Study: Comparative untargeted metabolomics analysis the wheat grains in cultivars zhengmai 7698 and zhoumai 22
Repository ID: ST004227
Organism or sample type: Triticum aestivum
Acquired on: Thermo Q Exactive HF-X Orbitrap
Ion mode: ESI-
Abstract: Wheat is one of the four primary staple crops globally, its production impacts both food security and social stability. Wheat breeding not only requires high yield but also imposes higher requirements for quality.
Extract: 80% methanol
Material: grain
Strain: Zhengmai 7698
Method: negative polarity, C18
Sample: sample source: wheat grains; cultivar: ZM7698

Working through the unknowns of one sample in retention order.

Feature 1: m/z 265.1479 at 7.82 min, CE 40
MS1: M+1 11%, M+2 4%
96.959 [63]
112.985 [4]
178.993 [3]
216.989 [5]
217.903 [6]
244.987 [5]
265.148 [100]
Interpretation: Tentative formulas, best first: C12H25O4S- (score 0.40, explains 35%).

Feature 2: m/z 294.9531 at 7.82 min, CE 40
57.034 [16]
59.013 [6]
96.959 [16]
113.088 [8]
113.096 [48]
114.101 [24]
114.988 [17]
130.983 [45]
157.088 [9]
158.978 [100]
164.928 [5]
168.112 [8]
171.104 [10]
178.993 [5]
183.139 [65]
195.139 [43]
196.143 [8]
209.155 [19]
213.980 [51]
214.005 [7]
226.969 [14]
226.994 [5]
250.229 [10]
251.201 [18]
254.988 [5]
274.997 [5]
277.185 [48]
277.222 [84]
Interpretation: Likely inorganic or metal-containing ion. This scan alone may not settle the call. Confidence 0.78. The spectrum may be mixed.

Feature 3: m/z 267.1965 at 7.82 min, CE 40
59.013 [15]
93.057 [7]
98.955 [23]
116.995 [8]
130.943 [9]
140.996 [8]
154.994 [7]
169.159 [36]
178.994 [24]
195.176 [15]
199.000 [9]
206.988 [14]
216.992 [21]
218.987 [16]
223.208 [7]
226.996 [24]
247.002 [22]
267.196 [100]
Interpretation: Ion C16H27O3-, likely [M-H]- of C16H28O3; structure open. The spectrum may be mixed.

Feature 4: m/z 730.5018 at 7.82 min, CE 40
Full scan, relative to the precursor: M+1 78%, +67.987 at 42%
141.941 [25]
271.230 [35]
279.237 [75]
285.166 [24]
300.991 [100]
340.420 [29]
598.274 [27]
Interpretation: Best ion formula, uncertain: C39H73NO9P-. This scan alone may not settle the call.

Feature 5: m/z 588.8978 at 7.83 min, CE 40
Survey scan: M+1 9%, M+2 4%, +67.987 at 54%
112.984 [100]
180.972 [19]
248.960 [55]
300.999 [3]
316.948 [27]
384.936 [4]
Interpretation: Likely inorganic or metal-containing ion. Confidence 0.80.

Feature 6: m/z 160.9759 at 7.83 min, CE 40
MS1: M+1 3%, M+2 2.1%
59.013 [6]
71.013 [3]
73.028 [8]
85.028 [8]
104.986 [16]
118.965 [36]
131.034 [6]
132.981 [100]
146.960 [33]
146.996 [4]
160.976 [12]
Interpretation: Losses from the precursor: CO to 132.981, C2H2O to 118.965.

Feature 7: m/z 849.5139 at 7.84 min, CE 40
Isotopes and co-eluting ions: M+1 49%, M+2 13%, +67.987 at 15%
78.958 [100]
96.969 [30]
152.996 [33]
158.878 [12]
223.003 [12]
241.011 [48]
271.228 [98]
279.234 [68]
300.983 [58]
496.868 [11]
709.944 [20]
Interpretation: A weak lead: PI 34:2;O, C43H79O14P, [M-H]-. Confidence 0.63.
Fragment ions: 78.958 = O3P-; 96.969 = H2O4P-; 241.011 = C6H10O8P-

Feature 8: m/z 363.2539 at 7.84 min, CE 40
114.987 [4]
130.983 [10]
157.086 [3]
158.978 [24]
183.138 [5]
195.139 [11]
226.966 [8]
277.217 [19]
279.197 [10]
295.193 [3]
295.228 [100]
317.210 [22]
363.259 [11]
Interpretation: Composition C22H35O4-; not identified further. This ion alone may not settle the call. The spectrum may be mixed.

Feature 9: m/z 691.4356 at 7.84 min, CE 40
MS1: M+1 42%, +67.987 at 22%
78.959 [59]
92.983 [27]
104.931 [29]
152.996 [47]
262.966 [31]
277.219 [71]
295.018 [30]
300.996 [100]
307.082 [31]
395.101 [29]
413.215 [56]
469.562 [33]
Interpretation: Best ion formula, uncertain: C39H64O8P-. This scan alone may not settle the call.

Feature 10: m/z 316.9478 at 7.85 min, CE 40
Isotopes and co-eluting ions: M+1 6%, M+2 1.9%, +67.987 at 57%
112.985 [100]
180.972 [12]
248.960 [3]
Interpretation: Likely salt cluster ion: C5HO6F6Na2-. Confidence 0.95.

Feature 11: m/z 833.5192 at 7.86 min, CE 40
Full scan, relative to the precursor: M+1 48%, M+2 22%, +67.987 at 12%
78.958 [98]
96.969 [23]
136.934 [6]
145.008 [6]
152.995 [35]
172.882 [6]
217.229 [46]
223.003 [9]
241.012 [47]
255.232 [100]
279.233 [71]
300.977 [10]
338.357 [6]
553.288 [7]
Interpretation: Composition C43H78O13P-; not identified further.

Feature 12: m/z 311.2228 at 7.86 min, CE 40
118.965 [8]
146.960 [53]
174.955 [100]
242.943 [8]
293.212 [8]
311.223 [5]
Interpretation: Composition C18H31O4-; not identified further. This ion alone may not settle the call. Some main peaks are unassigned, so the spectrum may be mixed. The spectrum may be mixed.

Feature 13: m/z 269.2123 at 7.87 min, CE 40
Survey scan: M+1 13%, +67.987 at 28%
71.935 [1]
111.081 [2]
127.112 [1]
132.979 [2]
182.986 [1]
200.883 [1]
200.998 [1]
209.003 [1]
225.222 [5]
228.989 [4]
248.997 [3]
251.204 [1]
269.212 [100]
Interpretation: Unknown.

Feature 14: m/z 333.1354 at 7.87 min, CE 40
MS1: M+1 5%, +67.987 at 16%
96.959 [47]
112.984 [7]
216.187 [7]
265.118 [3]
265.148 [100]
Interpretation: Composition C13H26NaO6S-; not identified further. This ion alone may not settle the call.

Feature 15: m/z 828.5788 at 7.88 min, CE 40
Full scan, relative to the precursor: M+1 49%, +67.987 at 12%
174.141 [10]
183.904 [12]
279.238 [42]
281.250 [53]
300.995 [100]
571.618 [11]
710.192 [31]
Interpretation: Best ion formula, uncertain: C45H83NO10P-. This scan alone may not settle the call.

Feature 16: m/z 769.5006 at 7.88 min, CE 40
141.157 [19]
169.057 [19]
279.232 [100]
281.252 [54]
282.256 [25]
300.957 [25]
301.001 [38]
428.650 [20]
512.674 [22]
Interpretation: Composition C42H74O10P-; not identified further. This scan alone may not settle the call. The spectrum may be mixed.

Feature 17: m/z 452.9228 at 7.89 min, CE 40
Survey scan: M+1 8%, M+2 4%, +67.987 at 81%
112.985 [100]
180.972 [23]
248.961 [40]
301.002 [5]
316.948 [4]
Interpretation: Likely inorganic or metal-containing ion. Confidence 0.80.

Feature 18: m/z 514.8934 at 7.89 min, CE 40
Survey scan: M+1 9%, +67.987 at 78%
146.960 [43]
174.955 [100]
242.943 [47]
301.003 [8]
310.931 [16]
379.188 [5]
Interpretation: Likely inorganic or metal-containing ion. This scan alone may not settle the call. Confidence 0.78.

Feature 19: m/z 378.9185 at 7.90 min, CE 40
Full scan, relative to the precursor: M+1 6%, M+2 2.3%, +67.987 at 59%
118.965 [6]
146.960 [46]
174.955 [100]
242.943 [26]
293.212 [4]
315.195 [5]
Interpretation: Likely inorganic or metal-containing ion. Confidence 0.80.
